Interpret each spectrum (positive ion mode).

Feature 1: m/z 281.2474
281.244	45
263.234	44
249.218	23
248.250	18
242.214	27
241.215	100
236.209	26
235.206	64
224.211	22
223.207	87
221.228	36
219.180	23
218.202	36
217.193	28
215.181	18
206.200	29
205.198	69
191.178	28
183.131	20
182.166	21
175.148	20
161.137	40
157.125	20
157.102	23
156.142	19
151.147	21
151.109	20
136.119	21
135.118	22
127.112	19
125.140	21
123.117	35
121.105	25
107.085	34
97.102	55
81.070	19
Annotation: Ion formula C18H33O2+; adduct and structure open. Observed at 6.9 min.

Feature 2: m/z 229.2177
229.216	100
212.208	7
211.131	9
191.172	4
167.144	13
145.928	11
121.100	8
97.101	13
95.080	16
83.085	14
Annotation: Ion formula C14H29O2+; adduct and structure open. A better scan would help confirm this. Observed at 6.9 min.

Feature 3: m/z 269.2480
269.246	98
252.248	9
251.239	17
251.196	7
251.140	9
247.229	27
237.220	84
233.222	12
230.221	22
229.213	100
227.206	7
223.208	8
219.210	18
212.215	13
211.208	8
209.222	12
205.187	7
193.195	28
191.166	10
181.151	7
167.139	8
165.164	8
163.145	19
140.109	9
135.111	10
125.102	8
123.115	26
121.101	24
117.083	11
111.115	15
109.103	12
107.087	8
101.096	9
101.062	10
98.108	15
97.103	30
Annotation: Ion formula probably C17H33O2+. Observed at 6.9 min.

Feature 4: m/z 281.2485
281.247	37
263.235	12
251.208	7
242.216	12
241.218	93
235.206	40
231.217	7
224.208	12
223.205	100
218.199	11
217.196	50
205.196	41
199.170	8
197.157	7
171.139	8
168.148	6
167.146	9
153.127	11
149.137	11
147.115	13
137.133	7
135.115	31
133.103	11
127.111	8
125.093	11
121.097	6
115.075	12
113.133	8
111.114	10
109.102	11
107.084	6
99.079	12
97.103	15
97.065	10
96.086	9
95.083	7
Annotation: Ion formula probably C18H33O2+. Observed at 6.9 min.
Fragment ions: 281.247 = C18H33O2+ precursor; 263.235 = C18H31O+ loss of H2O; 241.218 = C15H29O2+ loss of C3H4; 235.206 = C16H27O+ loss of C2H6O; 223.205 = C15H27O+ loss of C3H6O; 217.196 = C16H25+ loss of C2H8O2; 205.196 = C15H25+ loss of C3H8O2; 199.170 = C12H23O2+ loss of C6H10; 171.139 = C10H19O2+ loss of C8H14; 153.127 = C10H17O+ loss of C8H16O; 137.133 = C10H17+ loss of C8H16O2; 127.111 = C8H15O+ loss of C10H18O; 115.075 = C6H11O2+ loss of C12H22; 113.133 = C8H17+ loss of C10H16O2; 109.102 = C8H13+ loss of C10H20O2; 107.084 = C8H11+ loss of C10H22O2; 99.079 = C6H11O+ loss of C12H22O; 97.065 = C6H9O+ loss of C12H24O

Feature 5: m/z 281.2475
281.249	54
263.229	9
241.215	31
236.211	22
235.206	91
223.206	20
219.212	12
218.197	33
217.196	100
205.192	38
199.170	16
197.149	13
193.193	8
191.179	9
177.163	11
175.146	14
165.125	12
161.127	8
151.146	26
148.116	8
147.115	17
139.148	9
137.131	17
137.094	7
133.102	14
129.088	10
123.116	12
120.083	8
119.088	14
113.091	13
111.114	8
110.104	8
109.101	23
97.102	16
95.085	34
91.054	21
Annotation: A weak lead: FA 16:2 ethyl ester, C18H32O2, [M+H]+. Observed at 6.9 min.
Fragment ions: 281.249 = C18H33O2+ precursor; 241.215 = C15H29O2+ loss of C3H4; 235.206 = C16H27O+ loss of C2H6O; 223.206 = C15H27O+ loss of C3H6O; 219.212 = C16H27+ loss of C2H6O2; 217.196 = C16H25+ loss of C2H8O2; 199.170 = C12H23O2+ loss of C6H10; 191.179 = C14H23+ loss of C4H10O2; 177.163 = C13H21+ loss of C5H12O2; 139.148 = C10H19+ loss of C8H14O2; 133.102 = C10H13+ loss of C8H20O2; 123.116 = C9H15+ loss of C9H18O2; 109.101 = C8H13+ loss of C10H20O2; 97.102 = C7H13+ loss of C11H20O2; 95.085 = C7H11+ loss of C11H22O2; 91.054 = C7H7+ loss of C11H26O2

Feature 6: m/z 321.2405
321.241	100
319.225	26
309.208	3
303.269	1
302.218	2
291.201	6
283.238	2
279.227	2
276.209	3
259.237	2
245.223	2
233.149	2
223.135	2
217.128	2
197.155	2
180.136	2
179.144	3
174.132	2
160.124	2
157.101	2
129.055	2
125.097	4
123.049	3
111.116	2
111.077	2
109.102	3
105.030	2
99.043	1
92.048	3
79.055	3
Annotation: Ion formula probably C20H33O3+. A better scan would help confirm this. Observed at 7.0 min.

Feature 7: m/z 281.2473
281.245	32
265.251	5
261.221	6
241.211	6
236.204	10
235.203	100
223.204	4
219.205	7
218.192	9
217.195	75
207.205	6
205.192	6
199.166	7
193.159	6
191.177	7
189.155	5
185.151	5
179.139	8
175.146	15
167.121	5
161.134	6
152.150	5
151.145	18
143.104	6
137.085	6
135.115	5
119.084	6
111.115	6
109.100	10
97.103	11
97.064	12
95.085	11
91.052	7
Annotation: Ion formula probably C18H33O2+. Some main peaks are unassigned, so the spectrum may be mixed. Observed at 7.0 min.

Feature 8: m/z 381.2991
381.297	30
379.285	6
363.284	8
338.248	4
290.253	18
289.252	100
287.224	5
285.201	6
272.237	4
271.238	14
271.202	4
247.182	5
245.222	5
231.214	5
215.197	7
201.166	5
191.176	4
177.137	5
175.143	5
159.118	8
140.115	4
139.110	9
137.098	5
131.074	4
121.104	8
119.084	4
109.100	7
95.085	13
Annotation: A weak lead: MG 20:3, C23H40O4, [M+H]+. Observed at 7.0 min.
Fragment ions: 381.297 = C23H41O4+ precursor; 289.252 = C20H33O+ loss of C3H8O3; 287.224 = C16H31O4+ loss of C7H10; 159.118 = C12H15+; 109.100 = C8H13+; 95.085 = C7H11+

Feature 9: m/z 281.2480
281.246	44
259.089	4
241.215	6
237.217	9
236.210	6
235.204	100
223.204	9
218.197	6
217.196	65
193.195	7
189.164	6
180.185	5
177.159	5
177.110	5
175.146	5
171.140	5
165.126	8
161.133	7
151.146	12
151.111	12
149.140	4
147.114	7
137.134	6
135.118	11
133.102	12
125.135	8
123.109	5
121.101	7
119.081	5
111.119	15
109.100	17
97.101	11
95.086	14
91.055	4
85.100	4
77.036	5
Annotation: A weak lead: FA 16:2 ethyl ester, C18H32O2, [M+H]+. A better scan would help confirm this. Observed at 7.0 min.
Fragment ions: 281.246 = C18H33O2+ precursor; 241.215 = C15H29O2+ loss of C3H4; 235.204 = C16H27O+ loss of C2H6O; 223.204 = C15H27O+ loss of C3H6O; 217.196 = C16H25+ loss of C2H8O2; 193.195 = C14H25+ loss of C4H8O2; 151.111 = C10H15O+ loss of C8H18O; 135.118 = C10H15+ loss of C8H18O2; 133.102 = C10H13+ loss of C8H20O2; 121.101 = C9H13+ loss of C9H20O2; 109.100 = C8H13+ loss of C10H20O2; 97.101 = C7H13+ loss of C11H20O2; 95.086 = C7H11+ loss of C11H22O2; 91.055 = C7H7+ loss of C11H26O2; 85.100 = C6H13+ loss of C12H20O2

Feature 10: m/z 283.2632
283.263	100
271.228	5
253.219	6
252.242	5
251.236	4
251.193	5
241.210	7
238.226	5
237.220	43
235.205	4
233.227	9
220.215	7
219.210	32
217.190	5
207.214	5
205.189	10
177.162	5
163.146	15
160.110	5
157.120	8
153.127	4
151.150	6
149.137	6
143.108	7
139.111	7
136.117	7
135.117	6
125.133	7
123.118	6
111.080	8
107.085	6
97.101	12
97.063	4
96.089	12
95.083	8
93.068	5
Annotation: Ion C18H35O2+, likely [M+H]+ of C18H34O2; structure open. Observed at 7.0 min.

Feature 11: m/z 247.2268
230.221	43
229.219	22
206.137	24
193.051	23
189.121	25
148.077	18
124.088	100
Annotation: Ion formula probably C14H31O3+. A better scan would help confirm this. Observed at 7.1 min.

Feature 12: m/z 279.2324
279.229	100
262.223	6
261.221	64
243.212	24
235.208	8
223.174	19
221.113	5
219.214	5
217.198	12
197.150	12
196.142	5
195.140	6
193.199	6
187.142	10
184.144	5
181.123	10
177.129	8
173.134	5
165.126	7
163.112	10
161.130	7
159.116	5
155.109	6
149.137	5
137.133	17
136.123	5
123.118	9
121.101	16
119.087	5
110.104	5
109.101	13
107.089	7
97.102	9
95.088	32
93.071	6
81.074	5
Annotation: Mass differences fit H2O to 261.221, 2 H2O to 243.212. By mass alone: 137.133 C10H17+, 121.101 C9H13+, 109.101 C8H13+, 97.102 C7H13+. Observed at 7.1 min.

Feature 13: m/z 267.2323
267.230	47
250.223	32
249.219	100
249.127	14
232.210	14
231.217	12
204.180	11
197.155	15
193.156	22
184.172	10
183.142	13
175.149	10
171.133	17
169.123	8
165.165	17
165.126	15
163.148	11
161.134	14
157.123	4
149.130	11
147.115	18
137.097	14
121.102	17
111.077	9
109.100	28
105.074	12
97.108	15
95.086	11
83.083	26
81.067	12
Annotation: Ion C17H31O2+, likely [M+H]+ of C17H30O2; structure open. Observed at 7.1 min.

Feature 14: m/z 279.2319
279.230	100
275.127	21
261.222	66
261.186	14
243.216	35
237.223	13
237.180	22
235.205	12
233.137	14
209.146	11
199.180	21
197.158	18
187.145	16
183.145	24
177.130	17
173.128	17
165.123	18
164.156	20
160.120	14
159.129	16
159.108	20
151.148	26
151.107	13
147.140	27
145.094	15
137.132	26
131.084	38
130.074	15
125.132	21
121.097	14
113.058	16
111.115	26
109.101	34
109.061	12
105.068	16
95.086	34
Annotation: Ion formula C18H31O2+; adduct and structure open. Observed at 7.1 min.

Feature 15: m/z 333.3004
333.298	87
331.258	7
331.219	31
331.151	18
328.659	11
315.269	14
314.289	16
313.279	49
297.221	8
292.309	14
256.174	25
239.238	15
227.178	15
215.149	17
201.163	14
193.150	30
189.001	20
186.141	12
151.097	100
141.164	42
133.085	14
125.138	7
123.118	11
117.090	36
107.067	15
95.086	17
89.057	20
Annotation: Ion formula C19H41O4+; adduct and structure open. A better scan would help confirm this. Observed at 7.1 min.

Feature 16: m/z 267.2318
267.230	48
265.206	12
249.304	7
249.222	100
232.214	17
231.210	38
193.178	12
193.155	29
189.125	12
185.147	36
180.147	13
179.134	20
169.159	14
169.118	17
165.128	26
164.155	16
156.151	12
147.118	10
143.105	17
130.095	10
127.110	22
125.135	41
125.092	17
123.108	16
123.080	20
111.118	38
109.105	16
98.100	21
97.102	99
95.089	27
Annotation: Ion C17H31O2+, likely [M+H]+ of C17H30O2; structure open. Observed at 7.1 min.
Fragment ions: 267.230 = C17H31O2+ precursor; 249.222 = C17H29O+ loss of H2O; 231.210 = C17H27+ loss of 2 H2O; 169.159 = C11H21O+ loss of C6H10O; 165.128 = C11H17O+ loss of C6H14O; 123.080 = C8H11O+ loss of C9H20O; 111.118 = C8H15+ loss of C9H16O2; 97.102 = C7H13+ loss of C10H18O2

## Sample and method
Organism or sample type: Homo sapiens
Instrument: maXis
Preparation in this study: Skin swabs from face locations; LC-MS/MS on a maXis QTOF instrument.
Material: facial skin swab
Treatment: Colgate facial cleanser
Time: day 14, 24 hours after use
Data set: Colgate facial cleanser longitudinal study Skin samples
Keywords: Facial cleanser, skin, temporal
